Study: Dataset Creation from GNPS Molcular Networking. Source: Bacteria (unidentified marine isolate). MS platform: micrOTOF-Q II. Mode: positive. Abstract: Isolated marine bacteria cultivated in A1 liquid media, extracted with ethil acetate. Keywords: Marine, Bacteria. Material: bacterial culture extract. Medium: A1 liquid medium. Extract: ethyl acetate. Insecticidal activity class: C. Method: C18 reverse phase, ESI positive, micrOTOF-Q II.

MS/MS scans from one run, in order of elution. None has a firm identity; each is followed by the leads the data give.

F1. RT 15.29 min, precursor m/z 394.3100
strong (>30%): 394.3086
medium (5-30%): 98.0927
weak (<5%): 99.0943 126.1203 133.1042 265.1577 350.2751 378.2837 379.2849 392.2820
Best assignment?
Ion C27H40NO+, likely [M+H]+ of C27H39NO; structure open.

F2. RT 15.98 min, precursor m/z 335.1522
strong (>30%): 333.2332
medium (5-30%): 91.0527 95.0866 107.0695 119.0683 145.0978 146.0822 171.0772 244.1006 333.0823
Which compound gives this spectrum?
Low-mass fragments fit 119.0683 C5H11O3+, 107.0695 C4H11O3+, 95.0866 C7H11+.

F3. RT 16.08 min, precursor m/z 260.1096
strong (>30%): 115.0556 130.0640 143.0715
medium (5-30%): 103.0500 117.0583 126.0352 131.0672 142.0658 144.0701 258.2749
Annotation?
Tentative formulas, best first: C15H18NOS+ (score 0.41, explains 61%).

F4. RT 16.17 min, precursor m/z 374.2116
strong (>30%): 288.1015 [C19H14NO2+] 374.2086 [C25H28NO2+ precursor]
medium (5-30%): 289.1077 330.1395
weak (<5%): 279.0887 301.2065 355.2484 357.1319 359.2090 372.2112
What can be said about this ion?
Best ion formula, uncertain: C25H28NO2+.

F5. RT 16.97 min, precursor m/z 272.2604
strong (>30%): 272.2586 [C16H34NO2+ precursor]
medium (5-30%): 104.0694 [C4H10NO2+]
weak (<5%): 91.0438 100.0356 106.0653 109.1034 115.0475 121.0946 127.0833 270.1745
Annotation?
Best ion formula, uncertain: C16H34NO2+.
Possible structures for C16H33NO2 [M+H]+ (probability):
  2-(Dodecyldimethylammonio)acetate, CCCCCCCCCCCC[N+](C)(C)CC(=O)[O-] 0.27
  something else 0.73

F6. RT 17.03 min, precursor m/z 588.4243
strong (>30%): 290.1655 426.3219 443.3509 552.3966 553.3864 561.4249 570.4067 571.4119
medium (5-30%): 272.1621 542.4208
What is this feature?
Neutral losses: H2O to 570.4067, H2O + NH3 to 553.3864, 2 H2O to 552.3966, CH2O2 to 542.4208. Tentative formulas, best first: C30H58N3O8+ (score 0.22, explains 79%).

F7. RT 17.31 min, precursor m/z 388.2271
strong (>30%): 288.1004 [C19H14NO2+] 388.2262 [C26H30NO2+ precursor]
medium (5-30%): 289.1052 302.1156 [C20H16NO2+]
weak (<5%): 105.0646 109.0401 287.0883 290.0979 303.1221 386.2528
What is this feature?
Best ion formula, uncertain: C26H30NO2+.

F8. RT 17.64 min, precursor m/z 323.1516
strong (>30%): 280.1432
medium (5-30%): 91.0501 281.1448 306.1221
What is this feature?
Neutral losses: HNCO to 280.1432. Tentative formulas, best first: C18H19N4O2+ (score 0.32, explains 72%); C15H23N4O2S+ (score 0.15, explains 90%).

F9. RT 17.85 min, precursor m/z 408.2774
strong (>30%): 329.2484 [C22H33O2+] 330.2516
medium (5-30%): 105.0683 [C8H9+] 119.0845 [C9H11+] 130.0677 145.0968 255.2201 283.2420 [C21H31+] 301.2548 [C21H33O+] 311.2347 [C22H31O+]
Best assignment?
Best ion formula, uncertain: C23H38NO5+. This scan alone may not settle the call.

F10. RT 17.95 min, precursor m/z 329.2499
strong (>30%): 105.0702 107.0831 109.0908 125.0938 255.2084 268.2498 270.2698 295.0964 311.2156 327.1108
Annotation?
Unassigned.

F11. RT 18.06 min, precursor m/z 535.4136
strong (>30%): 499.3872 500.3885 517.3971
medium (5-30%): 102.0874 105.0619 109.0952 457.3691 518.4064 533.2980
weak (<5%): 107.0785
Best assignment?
Neutral losses: H2O to 517.3971, 2 H2O to 499.3872.

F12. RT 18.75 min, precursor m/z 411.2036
strong (>30%): 266.1273 [C16H16N3O+] 294.1239 [C17H16N3O2+]
medium (5-30%): 267.1299
weak (<5%): 295.1281
What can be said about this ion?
[M+H]+ of C22H26N4O4; probably CC(C)C(NC(=O)C(NC(=O)c1cc2c(cn1)[nH]c1ccccc12)C(C)C)C(=O)O or a near isomer. Likely class: Carboxylic acids and derivatives.
Possible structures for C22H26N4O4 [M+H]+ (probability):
  CC(C)C(NC(=O)C(NC(=O)c1cc2c(cn1)[nH]c1ccccc12)C(C)C)C(=O)O 0.74
  something else 0.26

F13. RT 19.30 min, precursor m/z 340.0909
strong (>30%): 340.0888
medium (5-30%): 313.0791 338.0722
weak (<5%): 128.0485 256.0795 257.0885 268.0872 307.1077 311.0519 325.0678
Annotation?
Neutral losses: HCN to 313.0791. Tentative formulas, best first: C15H13F3N3O3+ (score 0.14, explains 73%).

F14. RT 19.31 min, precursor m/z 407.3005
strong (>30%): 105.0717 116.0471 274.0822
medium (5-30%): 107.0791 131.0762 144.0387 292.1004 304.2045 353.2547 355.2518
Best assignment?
Low-mass fragments fit 107.0791 C3H11N2O2+.

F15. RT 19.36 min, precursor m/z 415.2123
strong (>30%): 288.0984 302.1156
medium (5-30%): 97.0591 107.0870 119.0853 [C9H11+] 276.1001 278.1648 287.0905 [C14H16NaO5+] 289.1045 303.1121
What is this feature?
Best ion formula, uncertain: C22H32NaO6+. This scan alone may not settle the call.

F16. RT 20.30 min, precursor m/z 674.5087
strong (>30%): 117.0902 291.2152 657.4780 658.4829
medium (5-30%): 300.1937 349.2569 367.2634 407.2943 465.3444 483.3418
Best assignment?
Neutral losses: NH3 to 657.4780. Tentative formulas, best first: C37H73NO7P+ (score 0.28, explains 86%).

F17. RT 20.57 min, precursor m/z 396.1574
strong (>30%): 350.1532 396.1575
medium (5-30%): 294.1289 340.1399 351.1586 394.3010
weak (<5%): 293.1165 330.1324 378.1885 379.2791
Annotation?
Neutral losses: CH2O2 to 350.1532. Tentative formulas, best first: C24H23NNaO3+ (score 0.62, explains 69%); C18H26N3O5S+ (score 0.28, explains 69%); C19H27NO6P+ (score 0.09, explains 69%). If right, neutral C24H23NO3, [M+Na]+. If C24H23NNaO3+: peaks explained: 350.1532 C23H21NNaO+, 294.1289 C22H16N+.

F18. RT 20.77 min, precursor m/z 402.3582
strong (>30%): 283.2611 [C18H35O2+] 402.3548 [C23H48NO4+ precursor]
medium (5-30%): 284.2660
What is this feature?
[M]+ of C23H48NO4; probably 2-hexadecanoyloxyethyl-bis(2-hydroxyethyl)-methylazanium, CCCCCCCCCCCCCCCC(=O)OCC[N+](C)(CCO)CCO or a near isomer.
Possible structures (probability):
  2-hexadecanoyloxyethyl-bis(2-hydroxyethyl)-methylazanium, CCCCCCCCCCCCCCCC(=O)OCC[N+](C)(CCO)CCO as [M]+ 0.70
  2-[2-[2-(methylamino)ethoxy]ethoxy]ethyl hexadecanoate, CCCCCCCCCCCCCCCC(=O)OCCOCCOCCNC as [M+H]+ 0.05
  something else 0.25

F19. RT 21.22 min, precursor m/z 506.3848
strong (>30%): 470.3616 [C30H48NO3+]
medium (5-30%): 339.2653 340.2756 372.1169 471.3637 488.3657 [C30H50NO4+]
weak (<5%): 105.0641 321.2549 348.1411 489.3559 [C30H49O5+]
Identity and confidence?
[M+H]+ of C30H51NO5; a weak lead is leucinodeoxycholic acid, CC(C)CC(NC(=O)CCC(C)C1CCC2C3CCC4CC(O)CCC4(C)C3CC(O)C12C)C(=O)O or something close to it. Likely class: Steroids and steroid derivatives.
Possible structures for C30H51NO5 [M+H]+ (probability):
  leucinodeoxycholic acid, CC(C)CC(NC(=O)CCC(C)C1CCC2C3CCC4CC(O)CCC4(C)C3CC(O)C12C)C(=O)O 0.43
  Ile-DCA, CCC(C)C(NC(=O)CCC(C)C1CCC2C3CCC4CC(O)CCC4(C)C3CC(O)C12C)C(=O)O 0.07
  something else 0.50

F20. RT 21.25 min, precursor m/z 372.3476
strong (>30%): 283.2610 [C18H35O2+] 372.3460 [C22H46NO3+ precursor]
medium (5-30%): 284.2610
What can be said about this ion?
[M]+ of C22H46NO3; a weak lead is 2-hexadecanoyloxyethyl-(2-hydroxyethyl)-dimethylazanium, CCCCCCCCCCCCCCCC(=O)OCC[N+](C)(C)CCO or something close to it. Likely class: Organonitrogen compounds.
Possible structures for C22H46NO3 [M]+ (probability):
  2-hexadecanoyloxyethyl-(2-hydroxyethyl)-dimethylazanium, CCCCCCCCCCCCCCCC(=O)OCC[N+](C)(C)CCO 0.58
  something else 0.42

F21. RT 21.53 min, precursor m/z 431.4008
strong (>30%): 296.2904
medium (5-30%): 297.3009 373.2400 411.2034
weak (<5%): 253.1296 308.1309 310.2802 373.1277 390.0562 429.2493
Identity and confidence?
Tentative formulas, best first: C28H51N2O+ (score 0.16, explains 35%).

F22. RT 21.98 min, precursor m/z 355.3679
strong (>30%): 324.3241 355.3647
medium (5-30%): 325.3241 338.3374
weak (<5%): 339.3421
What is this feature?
Neutral losses: NH3 to 338.3374, CH5N to 324.3241. Tentative formulas, best first: C22H47N2O+ (score 0.74, explains 39%). If right, neutral C22H46N2O, [M+H]+. If C22H47N2O+: main product ions: 338.3374 C22H44NO+, 324.3241 C21H42NO+.

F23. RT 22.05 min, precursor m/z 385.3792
strong (>30%): 324.3243 [C21H42NO+]
medium (5-30%): 325.3246 385.3737 [C23H49N2O2+ precursor]
Best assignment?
Ion C23H49N2O2+, likely [M+H]+ of C23H48N2O2; structure open.
Possible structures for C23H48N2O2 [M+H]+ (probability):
  N,N-dimethyl-3-(octadecanoylamino)propan-1-amine oxide, CCCCCCCCCCCCCCCCCC(=O)NCCC[N+](C)(C)[O-] 0.49
  something else 0.51

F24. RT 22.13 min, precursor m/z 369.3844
strong (>30%): 324.3244 [C21H42NO+] 369.3822 [C23H49N2O+ precursor]
medium (5-30%): 325.3274
weak (<5%): 326.3319
Best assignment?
[M+H]+ of C23H48N2O; probably Stearamidopropyl dimethylamine, CCCCCCCCCCCCCCCCCC(=O)NCCCN(C)C or a near isomer. Likely class: Fatty Acyls.
Possible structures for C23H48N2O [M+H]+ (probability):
  Stearamidopropyl dimethylamine, CCCCCCCCCCCCCCCCCC(=O)NCCCN(C)C 0.80
  something else 0.20

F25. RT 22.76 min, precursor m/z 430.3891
strong (>30%): 311.2938 [C20H39O2+] 430.3867 [C25H52NO4+ precursor]
medium (5-30%): 312.3009
Identity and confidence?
[M]+ of C25H52NO4; a weak lead is bis(2-hydroxyethyl)-methyl-(2-octadecanoyloxyethyl)azanium, CCCCCCCCCCCCCCCCCC(=O)OCC[N+](C)(CCO)CCO or something close to it. This scan alone may not settle the call.
Possible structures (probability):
  bis(2-hydroxyethyl)-methyl-(2-octadecanoyloxyethyl)azanium, CCCCCCCCCCCCCCCCCC(=O)OCC[N+](C)(CCO)CCO as [M]+ 0.56
  2-(2-prop-2-enoxyethoxy)ethyl octadecanoate, C=CCOCCOCCOC(=O)CCCCCCCCCCCCCCCCC as [M+NH4]+ 0.03
  2-[2-[2-(methylamino)ethoxy]ethoxy]ethyl octadecanoate, CCCCCCCCCCCCCCCCCC(=O)OCCOCCOCCNC as [M+H]+ 0.03
  something else 0.38

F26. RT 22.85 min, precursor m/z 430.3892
strong (>30%): 311.2941 [C20H39O2+] 430.3880 [C25H52NO4+ precursor]
medium (5-30%): 312.2955
weak (<5%): 313.2999
Annotation?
[M]+ of C25H52NO4; a weak lead is bis(2-hydroxyethyl)-methyl-(2-octadecanoyloxyethyl)azanium, CCCCCCCCCCCCCCCCCC(=O)OCC[N+](C)(CCO)CCO or something close to it.
Possible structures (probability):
  bis(2-hydroxyethyl)-methyl-(2-octadecanoyloxyethyl)azanium, CCCCCCCCCCCCCCCCCC(=O)OCC[N+](C)(CCO)CCO as [M]+ 0.62
  2-(2-prop-2-enoxyethoxy)ethyl octadecanoate, C=CCOCCOCCOC(=O)CCCCCCCCCCCCCCCCC as [M+NH4]+ 0.04
  2-[2-[2-(methylamino)ethoxy]ethoxy]ethyl octadecanoate, CCCCCCCCCCCCCCCCCC(=O)OCCOCCOCCNC as [M+H]+ 0.03
  something else 0.31

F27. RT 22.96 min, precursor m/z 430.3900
strong (>30%): 311.2927 [C20H39O2+] 430.3870 [C25H52NO4+ precursor]
medium (5-30%): 312.2983
Annotation?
[M]+ of C25H52NO4; a weak lead is bis(2-hydroxyethyl)-methyl-(2-octadecanoyloxyethyl)azanium, CCCCCCCCCCCCCCCCCC(=O)OCC[N+](C)(CCO)CCO or something close to it.
Possible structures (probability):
  bis(2-hydroxyethyl)-methyl-(2-octadecanoyloxyethyl)azanium, CCCCCCCCCCCCCCCCCC(=O)OCC[N+](C)(CCO)CCO as [M]+ 0.62
  2-(2-prop-2-enoxyethoxy)ethyl octadecanoate, C=CCOCCOCCOC(=O)CCCCCCCCCCCCCCCCC as [M+NH4]+ 0.04
  2-[2-[2-(methylamino)ethoxy]ethoxy]ethyl octadecanoate, CCCCCCCCCCCCCCCCCC(=O)OCCOCCOCCNC as [M+H]+ 0.03
  something else 0.31

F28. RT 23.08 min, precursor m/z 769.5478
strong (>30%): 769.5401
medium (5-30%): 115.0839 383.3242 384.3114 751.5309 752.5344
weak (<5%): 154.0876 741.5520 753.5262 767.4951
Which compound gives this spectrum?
Neutral losses: H2O to 751.5309, CO to 741.5520.

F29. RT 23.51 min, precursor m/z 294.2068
strong (>30%): 91.0490 105.0676 [C8H9+]
medium (5-30%): 92.0532 117.0647 121.0619 131.0931 133.0991 [C10H13+] 137.0574 [C8H9O2+] 146.0689 161.0972 [C11H13O+]
Best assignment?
Best ion formula, uncertain: C17H28NO3+.

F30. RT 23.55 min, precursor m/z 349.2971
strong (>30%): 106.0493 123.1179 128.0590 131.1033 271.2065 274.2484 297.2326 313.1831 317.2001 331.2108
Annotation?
Low-mass fragments fit 123.1179 C9H15+.
